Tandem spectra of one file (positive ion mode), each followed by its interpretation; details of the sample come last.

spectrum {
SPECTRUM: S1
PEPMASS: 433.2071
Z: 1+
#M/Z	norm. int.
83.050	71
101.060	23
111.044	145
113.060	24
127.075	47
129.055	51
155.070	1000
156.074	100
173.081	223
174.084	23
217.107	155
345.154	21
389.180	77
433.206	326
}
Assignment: [M+H]+ of C20H32O10; best candidate, uncertain: 1,4,7,14,17,20-hexaoxacyclohexacosane-8,13,21,26-tetrone, O=C1CCCCC(=O)OCCOCCOC(=O)CCCCC(=O)OCCOCCO1. Likely class: Carboxylic acids and derivatives. RT 173 s.
Peaks: 433.206 = precursor; 173.081 = C8H13O4+; 129.055 = C6H9O3+; 127.075 = C7H11O2+; 111.044 = C6H7O2+; 83.050 = C5H7O+
Ranked candidates for C20H32O10 [M+H]+: 1,4,7,14,17,20-hexaoxacyclohexacosane-8,13,21,26-tetrone, O=C1CCCCC(=O)OCCOCCOC(=O)CCCCC(=O)OCCOCCO1: 0.67; other: 0.33

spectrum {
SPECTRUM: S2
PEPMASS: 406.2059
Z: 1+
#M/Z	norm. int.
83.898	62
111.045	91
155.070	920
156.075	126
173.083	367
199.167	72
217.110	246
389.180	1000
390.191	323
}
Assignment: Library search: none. No formula scored well. Neutral losses: NH3 to 389.180. Low-mass fragments fit 111.045 C6H7O2+. RT 174 s.

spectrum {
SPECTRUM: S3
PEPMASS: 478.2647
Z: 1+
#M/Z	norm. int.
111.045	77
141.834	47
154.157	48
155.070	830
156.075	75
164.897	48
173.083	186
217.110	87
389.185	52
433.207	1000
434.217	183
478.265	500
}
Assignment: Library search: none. No formula scored well. Neutral losses: C2H7N to 433.207. Low-mass fragments fit 111.045 C6H7O2+. RT 175 s.

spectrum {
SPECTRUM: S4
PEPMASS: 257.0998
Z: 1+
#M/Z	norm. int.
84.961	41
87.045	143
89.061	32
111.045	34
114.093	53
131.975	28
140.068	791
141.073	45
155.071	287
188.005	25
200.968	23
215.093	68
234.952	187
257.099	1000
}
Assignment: Ion formula C10H18NaO6+; adduct and structure open. This ion alone may not settle the call. RT 175 s.

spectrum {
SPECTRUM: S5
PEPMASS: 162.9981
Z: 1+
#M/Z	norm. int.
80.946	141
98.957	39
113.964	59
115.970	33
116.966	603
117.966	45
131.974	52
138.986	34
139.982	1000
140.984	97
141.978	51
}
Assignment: Reads as inorganic or metal-containing ion. RT 176 s.

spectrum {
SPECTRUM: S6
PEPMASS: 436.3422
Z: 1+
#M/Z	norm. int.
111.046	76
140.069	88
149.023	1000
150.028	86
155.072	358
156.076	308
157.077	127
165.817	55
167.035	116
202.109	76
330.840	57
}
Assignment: C26H46NO4+; most likely C26H42O4 as [M+NH4]+. No structure assigned. Likely class: Benzene and substituted derivatives. This scan alone may not settle the call. RT 176 s.
Peaks: 202.109 = C9H16NO4+; 167.035 = C8H7O4+; 149.023 = C8H5O3+; 111.046 = C6H7O2+
Ranked candidates for C26H42O4 [M+NH4]+: Dinonyl phthalate, CCCCCCCCCOC(=O)c1ccccc1C(=O)OCCCCCCCCC: 0.07; dinonan-2-yl benzene-1,3-dicarboxylate, CCCCCCCC(C)OC(=O)c1cccc(C(=O)OC(C)CCCCCCC)c1: 0.03; other: 0.90

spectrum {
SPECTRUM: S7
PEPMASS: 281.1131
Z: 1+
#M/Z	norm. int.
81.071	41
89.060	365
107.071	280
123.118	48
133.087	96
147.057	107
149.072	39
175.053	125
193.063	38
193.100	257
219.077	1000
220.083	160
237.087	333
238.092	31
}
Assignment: Tentative composition C13H17N2O5+. This scan alone may not settle the call. RT 178 s.
Peaks: 237.087 = C11H13N2O4+ (loss of C2H4O); 219.077 = C11H11N2O3+ (loss of C2H6O2); 133.087 = C6H13O3+ (loss of C7H4N2O2); 123.118 = C9H15+ (loss of C4H2N2O5); 107.071 = C4H11O3+ (loss of C9H6N2O2); 89.060 = C4H9O2+ (loss of C9H8N2O3); 81.071 = C6H9+
Ranked candidates for C13H18N2O6 [M+H-H2O]+: Cc1ccc(NC(=O)OCCO)cc1NC(=O)OCCO: 0.18; other: 0.82

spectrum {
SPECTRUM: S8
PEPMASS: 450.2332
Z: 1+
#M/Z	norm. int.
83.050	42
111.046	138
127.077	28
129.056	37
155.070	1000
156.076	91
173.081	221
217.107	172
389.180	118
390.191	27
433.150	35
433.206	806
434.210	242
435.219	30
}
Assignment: Likely 1,4,7,14,17,20-hexaoxacyclohexacosane-8,13,21,26-tetrone, O=C1CCCCC(=O)OCCOCCOC(=O)CCCCC(=O)OCCOCCO1 (C20H32O10, [M+NH4]+). Likely class: Carboxylic acids and derivatives. RT 178 s.
Peaks: 433.206 = C20H33O10+ (loss of NH3); 389.180 = C18H29O9+ (loss of C2H7NO); 173.081 = C8H13O4+; 111.046 = C6H7O2+; 83.050 = C5H7O+
Ranked candidates for C20H32O10 [M+NH4]+: 1,4,7,14,17,20-hexaoxacyclohexacosane-8,13,21,26-tetrone, O=C1CCCCC(=O)OCCOCCOC(=O)CCCCC(=O)OCCOCCO1: 0.74; other: 0.26

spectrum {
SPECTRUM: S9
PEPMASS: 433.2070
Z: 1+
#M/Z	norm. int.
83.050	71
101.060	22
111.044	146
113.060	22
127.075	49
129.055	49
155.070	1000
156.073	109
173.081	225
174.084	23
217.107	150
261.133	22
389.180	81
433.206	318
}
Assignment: Tentative composition C20H33O10+. This ion alone may not settle the call. RT 179 s.

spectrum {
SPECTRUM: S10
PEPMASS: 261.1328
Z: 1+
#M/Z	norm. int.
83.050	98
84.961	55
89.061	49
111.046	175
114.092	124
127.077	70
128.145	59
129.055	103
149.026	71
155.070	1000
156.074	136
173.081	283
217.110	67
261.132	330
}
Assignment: Reads as magnesium adduct ion (MgC12H19N3O2+). RT 179 s.

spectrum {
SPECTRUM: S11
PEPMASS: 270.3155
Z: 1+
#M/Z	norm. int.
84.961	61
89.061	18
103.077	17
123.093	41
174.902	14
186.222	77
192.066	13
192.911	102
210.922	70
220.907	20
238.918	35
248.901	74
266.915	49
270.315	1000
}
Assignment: Tentative composition C18H40N+. This scan alone may not settle the call. RT 179 s.

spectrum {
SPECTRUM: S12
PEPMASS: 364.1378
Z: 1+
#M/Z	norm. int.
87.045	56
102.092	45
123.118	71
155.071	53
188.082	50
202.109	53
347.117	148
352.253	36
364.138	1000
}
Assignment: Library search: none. No formula scored well. Low-mass fragments fit 123.118 C9H15+, 102.092 C5H12NO+, 87.045 C4H7O2+. RT 180 s.

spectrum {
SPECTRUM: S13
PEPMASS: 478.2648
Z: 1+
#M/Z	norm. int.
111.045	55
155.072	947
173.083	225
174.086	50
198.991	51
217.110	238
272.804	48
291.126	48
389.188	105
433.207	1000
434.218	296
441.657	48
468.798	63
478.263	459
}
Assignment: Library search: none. No formula scored well. Neutral losses: C2H7N to 433.207. Low-mass fragments fit 111.045 C6H7O2+. RT 180 s.

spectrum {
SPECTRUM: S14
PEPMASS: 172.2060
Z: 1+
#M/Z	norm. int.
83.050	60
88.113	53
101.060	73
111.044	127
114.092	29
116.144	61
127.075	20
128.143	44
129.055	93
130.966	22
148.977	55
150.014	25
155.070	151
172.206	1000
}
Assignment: Tentative composition C11H26N+. This spectrum alone may not be enough to confirm it. RT 181 s.

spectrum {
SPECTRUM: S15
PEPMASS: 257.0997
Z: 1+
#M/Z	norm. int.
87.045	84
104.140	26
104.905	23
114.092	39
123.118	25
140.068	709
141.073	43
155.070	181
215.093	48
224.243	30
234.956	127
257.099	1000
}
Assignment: Tentative composition C10H18NaO6+. This ion alone may not settle the call. RT 181 s.

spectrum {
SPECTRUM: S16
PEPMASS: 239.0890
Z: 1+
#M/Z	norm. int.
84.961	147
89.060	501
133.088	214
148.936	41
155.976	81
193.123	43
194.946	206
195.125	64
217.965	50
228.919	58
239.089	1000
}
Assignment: Ion formula C10H16NaO5+; adduct and structure open. This ion alone may not settle the call. RT 182 s.

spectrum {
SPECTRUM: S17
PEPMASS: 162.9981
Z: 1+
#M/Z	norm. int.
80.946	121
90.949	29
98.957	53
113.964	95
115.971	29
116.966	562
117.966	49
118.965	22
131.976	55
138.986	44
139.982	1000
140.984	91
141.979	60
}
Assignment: Reads as inorganic or metal-containing ion. RT 182 s.

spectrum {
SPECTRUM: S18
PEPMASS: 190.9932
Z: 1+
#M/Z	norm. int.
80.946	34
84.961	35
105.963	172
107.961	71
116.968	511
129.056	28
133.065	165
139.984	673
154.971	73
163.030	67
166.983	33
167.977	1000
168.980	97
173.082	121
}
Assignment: Reads as inorganic or metal-containing ion. RT 183 s.

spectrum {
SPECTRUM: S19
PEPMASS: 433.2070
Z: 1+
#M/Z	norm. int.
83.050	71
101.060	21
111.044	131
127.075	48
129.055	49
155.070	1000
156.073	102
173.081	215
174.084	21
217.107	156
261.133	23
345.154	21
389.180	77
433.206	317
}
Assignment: Ion formula C20H33O10+; adduct and structure open. This ion alone may not settle the call. RT 184 s.

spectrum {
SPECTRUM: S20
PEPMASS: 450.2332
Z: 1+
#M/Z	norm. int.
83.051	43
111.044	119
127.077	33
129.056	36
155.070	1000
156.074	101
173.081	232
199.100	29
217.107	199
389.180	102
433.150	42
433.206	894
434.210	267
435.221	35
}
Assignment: Likely 1,4,7,14,17,20-hexaoxacyclohexacosane-8,13,21,26-tetrone, O=C1CCCCC(=O)OCCOCCOC(=O)CCCCC(=O)OCCOCCO1 (C20H32O10, [M+NH4]+). Likely class: Carboxylic acids and derivatives. RT 184 s.
Peaks: 433.206 = C20H33O10+ (loss of NH3); 173.081 = C8H13O4+; 111.044 = C6H7O2+; 83.051 = C5H7O+
Ranked candidates for C20H32O10 [M+NH4]+: 1,4,7,14,17,20-hexaoxacyclohexacosane-8,13,21,26-tetrone, O=C1CCCCC(=O)OCCOCCOC(=O)CCCCC(=O)OCCOCCO1: 0.74; other: 0.26

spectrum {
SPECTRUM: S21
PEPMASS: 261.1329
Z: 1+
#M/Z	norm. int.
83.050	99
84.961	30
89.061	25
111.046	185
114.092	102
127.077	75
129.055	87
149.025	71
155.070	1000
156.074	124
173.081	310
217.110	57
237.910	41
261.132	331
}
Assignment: Reads as magnesium adduct ion (MgC12H19N3O2+). RT 185 s.

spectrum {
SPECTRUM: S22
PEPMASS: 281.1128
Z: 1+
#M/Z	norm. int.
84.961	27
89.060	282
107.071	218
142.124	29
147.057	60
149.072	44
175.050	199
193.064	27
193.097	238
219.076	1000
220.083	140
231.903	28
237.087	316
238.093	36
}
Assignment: Tentative composition C13H17N2O5+. This scan alone may not settle the call. RT 185 s.
Peaks: 237.087 = C11H13N2O4+ (loss of C2H4O); 193.097 = C10H13N2O2+ (loss of C3H4O3); 175.050 = C9H7N2O2+ (loss of C4H10O3); 149.072 = C8H9N2O+ (loss of C5H8O4); 147.057 = C8H7N2O+ (loss of C5H10O4); 107.071 = C4H11O3+ (loss of C9H6N2O2); 89.060 = C4H9O2+ (loss of C9H8N2O3)
Ranked candidates: Cc1ccc(NC(=O)OCCO)cc1NC(=O)OCCO as [M+H-H2O]+: 0.24; C=COC(=O)Nc1cc(NC(=O)OCCO)ccc1C as [M+H]+ (in silico): 0.03; other: 0.73

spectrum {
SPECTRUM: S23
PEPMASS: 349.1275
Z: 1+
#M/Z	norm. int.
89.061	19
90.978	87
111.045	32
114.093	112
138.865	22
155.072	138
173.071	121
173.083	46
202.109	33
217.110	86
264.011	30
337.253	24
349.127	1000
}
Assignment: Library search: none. No formula scored well. Low-mass fragments fit 114.093 C6H12NO+, 111.045 C6H7O2+, 89.061 C4H9O2+. RT 185 s.

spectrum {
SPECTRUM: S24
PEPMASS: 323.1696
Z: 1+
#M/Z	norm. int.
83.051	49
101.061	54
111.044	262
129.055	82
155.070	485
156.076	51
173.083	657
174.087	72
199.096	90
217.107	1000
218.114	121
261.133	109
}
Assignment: Ion formula C14H27O8+; adduct and structure open. RT 186 s.

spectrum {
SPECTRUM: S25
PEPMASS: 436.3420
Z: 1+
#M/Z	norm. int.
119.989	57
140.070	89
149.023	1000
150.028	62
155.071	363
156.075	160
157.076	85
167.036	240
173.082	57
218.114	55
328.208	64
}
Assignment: C26H46NO4+; most likely C26H42O4 as [M+NH4]+. No structure assigned. Likely class: Benzene and substituted derivatives. This scan alone may not settle the call. RT 186 s.
Peaks: 173.082 = C8H13O4+; 149.023 = C8H5O3+
Ranked candidates for C26H42O4 [M+NH4]+: Dinonyl phthalate, CCCCCCCCCOC(=O)c1ccccc1C(=O)OCCCCCCCCC: 0.08; Octyl decyl phthalate, CCCCCCCCCCOC(=O)c1ccccc1C(=O)OCCCCCCCC: 0.04; 1-O-heptyl 2-O-undecyl benzene-1,2-dicarboxylate, CCCCCCCCCCCOC(=O)c1ccccc1C(=O)OCCCCCCC: 0.03; other: 0.85

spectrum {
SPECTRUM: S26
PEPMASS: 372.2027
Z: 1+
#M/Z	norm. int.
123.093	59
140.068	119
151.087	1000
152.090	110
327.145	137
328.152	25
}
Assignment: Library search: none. No formula scored well. Neutral losses: C2H7N to 327.145. Low-mass fragments fit 123.093 C7H11N2+. RT 187 s.

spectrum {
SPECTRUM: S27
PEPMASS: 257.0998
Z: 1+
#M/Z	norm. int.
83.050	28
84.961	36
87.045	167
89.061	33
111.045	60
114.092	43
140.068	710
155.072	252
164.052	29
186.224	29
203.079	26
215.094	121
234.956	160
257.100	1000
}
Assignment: Tentative composition C10H18NaO6+. This ion alone may not settle the call. Much of the strong signal is not assigned to this ion. RT 187 s.

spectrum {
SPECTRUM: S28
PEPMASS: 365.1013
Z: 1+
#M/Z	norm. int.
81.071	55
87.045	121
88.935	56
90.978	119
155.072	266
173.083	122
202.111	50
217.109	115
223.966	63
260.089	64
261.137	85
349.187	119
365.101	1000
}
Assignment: Tentative composition C19H18NaO6+. This scan alone may not settle the call. RT 188 s.

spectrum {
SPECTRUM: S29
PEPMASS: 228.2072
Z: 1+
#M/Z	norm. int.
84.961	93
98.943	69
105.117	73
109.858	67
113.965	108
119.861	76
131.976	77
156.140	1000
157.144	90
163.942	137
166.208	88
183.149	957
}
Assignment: Tentative composition C12H26N3O+. This spectrum alone may not be enough to confirm it. RT 188 s.

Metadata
Source: Homo sapiens
MS platform: Q Exactive
Preparation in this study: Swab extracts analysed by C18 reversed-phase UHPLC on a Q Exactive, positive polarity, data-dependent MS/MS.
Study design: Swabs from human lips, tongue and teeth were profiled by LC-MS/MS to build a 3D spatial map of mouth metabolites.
Method: C18 RP-UHPLC, Q Exactive, positive mode
Material: mouth swab
Data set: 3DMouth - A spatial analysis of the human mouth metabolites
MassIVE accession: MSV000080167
